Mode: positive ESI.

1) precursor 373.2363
above 20% of base peak | 81.070 [C6H9+],93.070 [C7H9+],95.085 [C7H11+],105.070 [C8H9+],107.086 [C8H11+],109.101 [C8H13+],119.085 [C9H11+],145.101 [C11H13+],149.096 [C10H13O+],151.075 [C9H11O2+],191.107 [C12H15O2+],309.257,355.262
below 20% | 55.054 [C4H7+],67.054 [C5H7+],79.054 [C6H7+],121.101 [C9H13+],123.080 [C8H11O+],123.117 [C9H15+],131.085 [C10H11+],133.101 [C10H13+],147.116 [C11H15+],149.132 [C11H17+],151.111 [C10H15O+],159.117 [C12H15+],177.091 [C11H13O2+],189.090 [C12H13O2+],337.249
Result: C23H33O4+; most likely C23H32O4 as [M+H]+. No structure assigned. Retention time: 7.3 min.
Ranked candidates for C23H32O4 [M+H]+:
- 9'-carboxy-gamma-tocotrienol, CC(=CCCC1(C)CCc2cc(O)c(C)c(C)c2O1)CCC=C(C)C(=O)O: 0.43
- COc1cc(C)c2c(c1)CCC(C)(CCC=C(C)CC=CC(C)C(=O)O)O2: 0.12
- COc1cc(C)c2c(c1)CCC(C)(CC(=O)C=C(C)CCC=C(C)CO)O2: 0.05
- something else: 0.40

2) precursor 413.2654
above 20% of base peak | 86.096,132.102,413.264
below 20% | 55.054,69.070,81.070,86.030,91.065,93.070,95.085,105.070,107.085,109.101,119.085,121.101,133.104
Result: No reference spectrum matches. Candidate ion formulas, none certain: C18H41N2O6S+ (score 0.11, explains 91%). Small ions: 132.102 C6H14NO2+, 121.101 C9H13+, 119.085 C9H11+, 109.101 C8H13+, 107.085 C8H11+, 105.070 C8H9+, 95.085 C7H11+, 93.070 C7H9+, 86.096 C5H12N+, 81.070 C6H9+, 69.070 C5H9+, 55.054 C4H7+. Possible markers: 86.096 (leucine or isoleucine immonium). Retention time: 7.4 min.

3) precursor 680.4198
above 20% of base peak | 61.029 [C2H5O2+],67.054 [C5H7+],73.028 [C3H5O2+],81.070 [C6H9+],85.028 [C4H5O2+],91.039 [C3H7O3+],95.085 [C7H11+],97.028 [C5H5O2+],109.101 [C8H13+],127.039 [C6H7O3+],145.049 [C6H9O4+],163.060 [C6H11O5+],339.288 [C21H39O3+]
below 20% | 55.054 [C4H7+],57.034 [C3H5O+],69.034 [C4H5O+],69.070 [C5H9+],79.054 [C6H7+],83.085 [C6H11+],93.070 [C7H9+],107.085 [C8H11+],121.101 [C9H13+],123.117 [C9H15+],135.117 [C10H15+],149.132 [C11H17+],247.241 [C18H31+],419.810,468.538
Result: Best ion formula, uncertain: C33H62NO13+. Retention time: 7.4 min.

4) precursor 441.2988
above 20% of base peak | 67.054 [C5H7+],69.070 [C5H9+],81.070 [C6H9+],93.070 [C7H9+],95.086 [C7H11+],107.085 [C8H11+],109.101 [C8H13+],149.096 [C10H13O+],199.060,237.112 [C13H17O4+],249.111 [C14H17O4+],299.258 [C18H35O3+],441.297 [C28H41O4+ precursor]
below 20% | 55.054 [C4H7+],57.070 [C4H9+],79.054 [C6H7+],83.012 [C4H3O2+],105.070 [C8H9+],119.085 [C9H11+],121.101 [C9H13+],123.116 [C9H15+],135.117 [C10H15+],151.075 [C9H11O2+],181.049 [C9H9O4+],195.065 [C10H11O4+],223.095 [C12H15O4+],300.262,305.174 [C18H25O4+]
Result: C28H41O4+; most likely C28H40O4 as [M+H]+. No structure assigned. Retention time: 7.5 min.
Ranked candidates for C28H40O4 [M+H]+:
- CC(C)=CCCC(C)=CCC1(CC=C(C)C)C(=O)C(CC=C(C)C)=C(O)C(C(=O)O)=C1C: 0.05
- CC(=O)C1=C(O)C2(CC=C(C)C)CC(CC=C(C)C)C(C)(C)C(CC=C(C)C)(C1=O)C2=O: 0.04
- CC(C)=CCC(=O)C1=C(O)C2(C)CC(CC=C(C)C)C(C)(C)C(CC=C(C)C)(C1=O)C2=O: 0.04
- CC(=O)c1c(O)cc(OCC=C(C)CCC=C(C)C)c(CC=C(C)CCC=C(C)C)c1O: 0.03
- something else: 0.84

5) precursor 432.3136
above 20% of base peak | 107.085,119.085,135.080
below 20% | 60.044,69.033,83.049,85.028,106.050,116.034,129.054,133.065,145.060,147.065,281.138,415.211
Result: C22H43N2O6+; most likely C22H42N2O6 as [M+H]+. No structure assigned. Class: Carboxylic acids and derivatives. What was isolated is the M+1 isotope of that ion. Retention time: 7.5 min.

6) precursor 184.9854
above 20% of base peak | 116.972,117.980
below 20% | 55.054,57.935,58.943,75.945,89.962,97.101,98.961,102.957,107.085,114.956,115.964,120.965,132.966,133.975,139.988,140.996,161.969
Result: Reads as inorganic or metal-containing ion. Retention time: 7.5 min.

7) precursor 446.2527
above 20% of base peak | 119.085 [C9H11+],135.080 [C9H11O+]
below 20% | 55.054,67.054,69.034 [C4H5O+],69.070,81.069 [C6H9+],85.028,91.062,95.085,99.044,105.070 [C8H9+],107.085 [C8H11+],109.101,120.080,149.096 [C10H13O+],166.086,281.137 [C15H21O5+],415.209 [C24H31O6+ (CH5N lost)]
Result: C25H36NO6+; most likely C25H32O6 as [M+NH4]+. No structure assigned. Retention time: 7.5 min.
Ranked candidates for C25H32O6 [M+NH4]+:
- Cc1ccc(C2OC(C(O)CO)C3OC(c4ccc(C)c(C)c4)OC(C)C3O2)cc1C: 0.13
- Cc1ccc(C2OC3COC(c4ccc(C(C)C)cc4)OC3C(C(O)CO)O2)cc1C: 0.09
- Cc1ccc(C2OCC3OC(c4ccc(C(C)C)cc4)OC(C(O)CO)C3O2)cc1C: 0.05
- something else: 0.73

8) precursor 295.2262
above 20% of base peak | 55.054 [C4H7+],67.054 [C5H7+],69.070 [C5H9+],79.054 [C6H7+],81.033 [C5H5O+],81.070 [C6H9+],93.070 [C7H9+],95.049 [C6H7O+],95.085 [C7H11+],107.085 [C8H11+],151.112 [C10H15O+],277.215 [C18H29O2+ (H2O lost)]
below 20% | 53.039 [C4H5+],83.049 [C5H7O+],83.085 [C6H11+],105.070 [C8H9+],109.065 [C7H9O+],109.101 [C8H13+],119.085 [C9H11+],121.101 [C9H13+],125.096 [C8H13O+],133.065 [C9H9O+],133.101 [C10H13+],135.116 [C10H15+],147.117 [C11H15+],161.132 [C12H17+],179.143 [C12H19O+],241.194 [C18H25+ (3 H2O lost)]
Result: A weak lead: FA 18:3;O, C18H30O3, [M+H]+. Retention time: 7.5 min.

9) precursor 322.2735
above 20% of base peak | 62.060 [C2H8NO+]
below 20% | 55.054,67.054 [C5H7+],69.070 [C5H9+],79.054 [C6H7+],81.070 [C6H9+],93.070 [C7H9+],95.085 [C7H11+],105.070,107.085 [C8H11+],109.101 [C8H13+],119.085,121.101 [C9H13+],123.117,133.101,135.117,149.132,261.222,262.253,322.273 [C20H36NO2+ precursor]
Result: A weak lead: NAE 18:3, C20H35NO2, [M+H]+. Retention time: 7.5 min.

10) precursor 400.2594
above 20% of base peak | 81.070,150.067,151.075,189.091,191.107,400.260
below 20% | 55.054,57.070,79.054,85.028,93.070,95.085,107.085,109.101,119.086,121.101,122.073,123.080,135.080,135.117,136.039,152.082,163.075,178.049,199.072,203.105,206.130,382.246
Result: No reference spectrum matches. Candidate ion formulas, none certain: C21H39NO4P+ (score 0.54, explains 93%); C23H34N3O3+ (score 0.46, explains 96%). If right, neutral C21H38NO4P, [M+H]+. Assuming C21H39NO4P+: fragments: 135.117 C10H15+, 135.080 C9H11O+, 123.080 C8H11O+, 121.101 C9H13+, 119.086 C9H11+, 109.101 C8H13+, 107.085 C8H11+, 95.085 C7H11+, 93.070 C7H9+, 81.070 C6H9+, 79.054 C6H7+, 57.070 C4H9+, 55.054 C4H7+. Retention time: 7.6 min.

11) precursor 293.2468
above 20% of base peak | 55.054 [C4H7+],67.054 [C5H7+],69.070 [C5H9+],79.054 [C6H7+],81.070 [C6H9+],83.085 [C6H11+],93.070 [C7H9+],95.085 [C7H11+],107.085 [C8H11+],109.101 [C8H13+]
below 20% | 55.018 [C3H3O+],91.065,95.049 [C6H7O+],97.101 [C7H13+],101.059 [C5H9O2+],105.070 [C8H9+],121.065 [C8H9O+],121.101 [C9H13+],123.117 [C9H15+],125.096 [C8H13O+],131.085 [C10H11+],133.101 [C10H13+],151.111 [C10H15O+],179.143 [C12H19O+],243.211 [C18H27+ (CH6O2 lost)],261.220 [C18H29O+ (CH4O lost)],275.201,293.245 [C19H33O2+ precursor]
Result: A weak lead: FA 18:3 methyl ester, C19H32O2, [M+H]+. Retention time: 7.6 min.

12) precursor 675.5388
above 20% of base peak | 67.054 [C5H7+],69.070 [C5H9+],81.070 [C6H9+],93.070 [C7H9+],95.085 [C7H11+],109.101 [C8H13+],261.221 [C18H29O+],279.231 [C18H31O2+],297.242 [C18H33O3+],329.267
below 20% | 55.054 [C4H7+],71.049 [C4H7O+],79.054 [C6H7+],83.085 [C6H11+],97.101 [C7H13+],105.070 [C8H9+],107.085 [C8H11+],119.085 [C9H11+],121.101 [C9H13+],123.117 [C9H15+],131.085 [C10H11+],133.101 [C10H13+],135.117 [C10H15+],137.132 [C10H17+],147.117 [C11H15+],161.132 [C12H17+],243.211 [C18H27+],311.258 [C19H35O3+]
Result: Best ion formula, uncertain: C37H76N2O6P+. Another ion of the same compound would help confirm this. Retention time: 7.7 min.

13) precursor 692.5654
above 20% of base peak | 67.054 [C5H7+],69.070 [C5H9+],81.070 [C6H9+],93.070 [C7H9+],95.085 [C7H11+],109.101 [C8H13+],121.101 [C9H13+],123.117 [C9H15+],261.220 [C18H29O+],279.231 [C18H31O2+],297.242 [C18H33O3+],329.267 [C19H37O4+]
below 20% | 55.054 [C4H7+],79.054 [C6H7+],83.085 [C6H11+],97.101 [C7H13+],105.070 [C8H9+],107.085 [C8H11+],119.086 [C9H11+],131.085 [C10H11+],133.102 [C10H13+],135.117 [C10H15+],137.132 [C10H17+],145.101 [C11H13+],149.132 [C11H17+],161.132 [C12H17+],243.209 [C18H27+],311.257 [C19H35O3+]
Result: Best ion formula, uncertain: C38H78NO9+. Retention time: 7.7 min.

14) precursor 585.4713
above 20% of base peak | 55.054 [C4H7+],67.054 [C5H7+],69.070 [C5H9+],79.054 [C6H7+],81.070 [C6H9+],83.085 [C6H11+],93.070 [C7H9+],95.085 [C7H11+],107.085 [C8H11+],109.101 [C8H13+],121.101 [C9H13+],123.117 [C9H15+],135.117 [C10H15+],261.221 [C18H29O+],279.231 [C18H31O2+],297.242 [C18H33O3+],567.461 [C34H63O6+ (H2O lost)]
below 20% | 97.101 [C7H13+],105.070 [C8H9+],119.085 [C9H11+],133.101 [C10H13+],137.132 [C10H17+],147.117 [C11H15+],161.132 [C12H17+],235.205 [C16H27O+],243.210 [C18H27+],253.216 [C16H29O2+],315.251 [C18H35O4+]
Result: Best ion formula, uncertain: C34H65O7+. Retention time: 7.7 min.

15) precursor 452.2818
above 20% of base peak | 74.006 [C2H4NS+],81.070 [C6H9+],95.085 [C7H11+],120.011 [C3H6NO2S+],162.022 [C5H8NO3S+],180.032 [C5H10NO4S+]
below 20% | 55.054 [C4H7+],67.054 [C5H7+],69.070 [C5H9+],79.054 [C6H7+],83.085 [C6H11+],91.054,92.016 [C2H6NOS+],93.070 [C7H9+],105.070 [C8H9+],107.086 [C8H11+],109.101 [C8H13+],116.016 [C4H6NOS+],119.085 [C9H11+],120.995 [C3H5O3S+],121.101 [C9H13+],123.117 [C9H15+],135.117 [C10H15+],138.021 [C3H8NO3S+],147.116 [C11H15+],149.132 [C11H17+],163.147 [C12H19+],177.163
Result: [M+H]+ of C25H41NO4S; best candidate, uncertain: CC(=O)NC(CS(=O)CC=C(C)CCC=C(C)CCC=C(C)CCC=C(C)C)C(=O)O. Retention time: 7.7 min.
Ranked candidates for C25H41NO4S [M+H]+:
- CC(=O)NC(CS(=O)CC=C(C)CCC=C(C)CCC=C(C)CCC=C(C)C)C(=O)O: 0.53
- something else: 0.47

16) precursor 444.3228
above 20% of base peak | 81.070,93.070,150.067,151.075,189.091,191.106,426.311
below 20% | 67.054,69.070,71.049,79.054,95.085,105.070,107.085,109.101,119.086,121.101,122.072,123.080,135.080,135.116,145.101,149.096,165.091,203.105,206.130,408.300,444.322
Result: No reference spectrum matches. Candidate ion formulas, none certain: C24H47NO4P+ (score 0.67, explains 97%); C26H42N3O3+ (score 0.12, explains 100%). If right, neutral C24H46NO4P, [M+H]+. Assuming C24H47NO4P+: fragments: 426.311 C24H45NO3P+, 149.096 C10H13O+, 145.101 C11H13+, 135.116 C10H15+, 135.080 C9H11O+, 123.080 C8H11O+, 121.101 C9H13+, 119.086 C9H11+, 109.101 C8H13+, 107.085 C8H11+, 105.070 C8H9+, 95.085 C7H11+, 93.070 C7H9+, 81.070 C6H9+, 79.054 C6H7+, 71.049 C4H7O+, 69.070 C5H9+, 67.054 C5H7+. Losses from the precursor: H2O to 426.311. Retention time: 7.7 min.

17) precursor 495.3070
above 20% of base peak | 98.984 [H4O4P+],155.010 [C3H8O5P+],173.021 [C3H10O6P+],229.046 [C6H14O7P+]
below 20% | 55.054,57.034 [C3H5O+],57.070,67.054 [C5H7+],69.070 [C5H9+],79.054,81.070 [C6H9+],83.085 [C6H11+],93.070,95.085 [C7H11+],97.101 [C7H13+],109.101 [C8H13+],116.995,123.116,184.073,247.057,495.303 [C24H48O8P+ precursor]
Result: C24H48O8P+; most likely C24H47O8P as [M+H]+. No structure assigned. Retention time: 7.8 min.

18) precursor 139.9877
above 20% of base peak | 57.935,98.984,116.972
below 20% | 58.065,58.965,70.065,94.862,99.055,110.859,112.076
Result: Reads as inorganic or metal-containing ion. This scan alone may not settle the call. Retention time: 7.8 min.

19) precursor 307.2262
above 20% of base peak | 55.054 [C4H7+],67.054 [C5H7+],79.054 [C6H7+],81.070 [C6H9+],83.049 [C5H7O+],83.085 [C6H11+],93.070 [C7H9+],97.101 [C7H13+],105.070 [C8H9+],107.049 [C7H7O+],107.085 [C8H11+],119.085 [C9H11+],125.096 [C8H13O+],133.101 [C10H13+],149.096 [C10H13O+],203.127,275.200 [C18H27O2+ (CH4O lost)]
below 20% | 55.018 [C3H3O+],69.070 [C5H9+],95.049 [C6H7O+],95.085 [C7H11+],109.101 [C8H13+],121.101 [C9H13+],131.085 [C10H11+],135.080 [C9H11O+],147.117 [C11H15+],257.190 [C18H25O+ (CH6O2 lost)],307.227 [C19H31O3+ precursor]
Result: A weak lead: FA 18:4;O methyl ester, C19H30O3, [M+H]+. Retention time: 7.9 min.

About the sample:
Organism or sample type: Mus musculus
Mass spectrometer: Q Exactive
Preparation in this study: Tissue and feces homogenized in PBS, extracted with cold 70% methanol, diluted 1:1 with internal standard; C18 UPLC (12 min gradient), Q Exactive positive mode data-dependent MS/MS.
Genotype: heterozygous Baat knockout
Extract: 70% methanol
Material: feces
Study: BAAT knockout mouse metabolome
Repository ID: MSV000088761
